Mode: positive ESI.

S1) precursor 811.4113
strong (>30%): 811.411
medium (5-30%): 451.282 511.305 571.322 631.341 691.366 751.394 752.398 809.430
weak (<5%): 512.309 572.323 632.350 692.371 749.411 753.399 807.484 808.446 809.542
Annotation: Tentative composition C39H64NaO16+. This scan alone may not settle the call. Retention time: 6.5 min.

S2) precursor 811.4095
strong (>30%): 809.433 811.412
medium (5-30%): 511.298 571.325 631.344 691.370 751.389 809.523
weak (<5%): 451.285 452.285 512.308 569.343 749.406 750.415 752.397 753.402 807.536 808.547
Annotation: Tentative composition C39H64NaO16+. This scan alone may not settle the call. Retention time: 6.5 min.

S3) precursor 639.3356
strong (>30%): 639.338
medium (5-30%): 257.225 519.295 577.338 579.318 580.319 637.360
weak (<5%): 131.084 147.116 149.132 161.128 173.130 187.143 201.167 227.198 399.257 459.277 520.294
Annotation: Tentative composition C31H52NaO12+. This scan alone may not settle the call. (p = 0.79). Retention time: 6.5 min.
Fragment ions: 639.338 C31H52NaO12+ precursor; 579.318 C31H47O10+ (loss of H5NaO2); 459.277 C20H43O11+ (loss of C11H9NaO); 399.257 C18H39O9+; 257.225 C19H29+; 149.132 C11H17+; 147.116 C11H15+; 131.084 C10H11+

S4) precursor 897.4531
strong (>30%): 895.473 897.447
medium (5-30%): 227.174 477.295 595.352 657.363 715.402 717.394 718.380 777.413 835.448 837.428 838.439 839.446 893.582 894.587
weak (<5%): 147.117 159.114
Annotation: Precursor loses C2H4O2 to 837.428. Low-mass fragments fit 147.117 C11H15+. Formula: undetermined. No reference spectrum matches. Retention time: 6.5 min.

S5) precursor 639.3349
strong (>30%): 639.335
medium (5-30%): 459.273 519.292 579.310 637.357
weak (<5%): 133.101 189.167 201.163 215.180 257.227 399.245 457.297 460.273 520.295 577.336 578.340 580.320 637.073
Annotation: Tentative composition C31H52NaO12+. This scan alone may not settle the call. (p = 0.79). Retention time: 6.5 min.
Fragment ions: 639.335 C31H52NaO12+ precursor; 579.310 C29H48NaO10+ (loss of C2H4O2); 578.340 C30H51NaO9+•; 577.336 C30H50NaO9+ (loss of CH2O3); 459.273 C25H40NaO6+ (loss of C6H12O6); 257.227 C19H29+; 215.180 C16H23+; 201.163 C15H21+; 133.101 C10H13+

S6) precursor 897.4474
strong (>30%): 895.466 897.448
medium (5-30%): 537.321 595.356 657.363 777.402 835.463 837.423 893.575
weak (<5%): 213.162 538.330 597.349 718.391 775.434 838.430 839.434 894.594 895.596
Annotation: Tentative composition C43H70NaO18+. This scan alone may not settle the call. Retention time: 6.5 min.

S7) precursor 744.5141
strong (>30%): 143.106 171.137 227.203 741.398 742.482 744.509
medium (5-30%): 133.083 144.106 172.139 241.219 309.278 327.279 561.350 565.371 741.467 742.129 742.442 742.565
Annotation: Tentative composition C36H74NO14+. This scan alone may not settle the call. Retention time: 6.5 min.

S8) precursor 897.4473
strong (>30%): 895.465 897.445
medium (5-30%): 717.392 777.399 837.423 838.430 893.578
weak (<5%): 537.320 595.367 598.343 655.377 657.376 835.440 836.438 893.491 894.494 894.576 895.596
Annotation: Tentative composition C43H70NaO18+. This scan alone may not settle the call. Retention time: 6.5 min.

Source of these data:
Organism: Homo sapiens
MS platform: maXis
Study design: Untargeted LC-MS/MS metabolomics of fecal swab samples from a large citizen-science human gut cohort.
Sample metadata: extract: 90% ethanol, resuspended in 50% methanol; material: feces
Project: AmericanGut3K dataset
Keywords: Fecal
